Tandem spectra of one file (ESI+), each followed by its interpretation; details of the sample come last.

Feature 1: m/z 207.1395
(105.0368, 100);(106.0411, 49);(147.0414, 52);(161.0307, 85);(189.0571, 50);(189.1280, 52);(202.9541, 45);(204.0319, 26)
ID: Ion formula probably C13H19O2+. This scan alone may not settle the call. Observed at 2.4 min.

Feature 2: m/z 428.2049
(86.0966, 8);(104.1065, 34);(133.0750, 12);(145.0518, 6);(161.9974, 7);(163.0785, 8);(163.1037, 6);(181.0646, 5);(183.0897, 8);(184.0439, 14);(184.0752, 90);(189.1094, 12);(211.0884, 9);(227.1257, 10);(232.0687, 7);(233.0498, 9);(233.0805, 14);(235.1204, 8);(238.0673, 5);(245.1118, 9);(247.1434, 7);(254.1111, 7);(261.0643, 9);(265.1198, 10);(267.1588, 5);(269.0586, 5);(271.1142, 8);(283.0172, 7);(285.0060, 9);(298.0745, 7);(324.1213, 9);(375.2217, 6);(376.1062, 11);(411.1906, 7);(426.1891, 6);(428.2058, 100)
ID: Low-mass fragments fit 104.1065 C5H14NO+, 86.0966 C5H12N+. No confident formula. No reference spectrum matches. Observed at 2.6 min.

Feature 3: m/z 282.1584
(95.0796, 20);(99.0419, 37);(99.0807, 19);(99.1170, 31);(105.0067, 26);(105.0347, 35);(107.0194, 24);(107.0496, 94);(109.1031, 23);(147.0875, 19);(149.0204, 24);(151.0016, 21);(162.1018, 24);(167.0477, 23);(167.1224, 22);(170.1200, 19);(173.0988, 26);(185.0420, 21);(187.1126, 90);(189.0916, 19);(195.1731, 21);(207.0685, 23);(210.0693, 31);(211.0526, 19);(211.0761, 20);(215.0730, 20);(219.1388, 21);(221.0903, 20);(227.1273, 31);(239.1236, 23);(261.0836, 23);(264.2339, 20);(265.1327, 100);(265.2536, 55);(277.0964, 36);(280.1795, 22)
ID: Losses from the precursor: NH3 to 265.1327. Candidate ion formulas, none certain: C17H20N3O+ (score 0.92, explains 55%). Top candidate: [M+H]+ of C17H19N3O. Under C17H20N3O+: peaks explained: 265.1327 C17H17N2O+, 187.1126 C13H15O+, 162.1018 C9H12N3+, 107.0496 C7H7O+, 105.0347 C7H5O+, 99.1170 C7H15+, 99.0807 C6H11O+. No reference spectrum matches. Observed at 3.5 min.

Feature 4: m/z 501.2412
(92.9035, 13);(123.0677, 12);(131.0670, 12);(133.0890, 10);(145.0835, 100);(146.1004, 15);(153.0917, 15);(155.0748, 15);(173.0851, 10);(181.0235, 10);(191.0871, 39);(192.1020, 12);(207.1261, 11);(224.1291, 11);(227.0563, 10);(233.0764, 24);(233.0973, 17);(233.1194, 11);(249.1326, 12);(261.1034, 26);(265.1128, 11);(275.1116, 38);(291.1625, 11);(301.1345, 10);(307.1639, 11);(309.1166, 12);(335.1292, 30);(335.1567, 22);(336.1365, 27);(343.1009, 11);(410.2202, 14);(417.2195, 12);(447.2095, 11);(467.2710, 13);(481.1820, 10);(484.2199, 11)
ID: Losses from the precursor: NH3 to 484.2199, 3 H2O to 447.2095. No confident formula. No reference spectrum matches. Observed at 3.6 min.

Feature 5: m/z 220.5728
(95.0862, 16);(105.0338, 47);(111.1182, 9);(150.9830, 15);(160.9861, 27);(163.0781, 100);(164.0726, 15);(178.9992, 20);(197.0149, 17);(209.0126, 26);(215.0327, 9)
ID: No confident formula. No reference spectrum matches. Observed at 6.2 min.

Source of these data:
Species: Homo sapiens
Acquired on: maXis
Sample metadata: method: reverse phase C18, positive ESI, maXis II; treatment: decomposition of donor body outdoors; clinical group: deceased; extract: 80% methanol; material: skin swab
Dataset: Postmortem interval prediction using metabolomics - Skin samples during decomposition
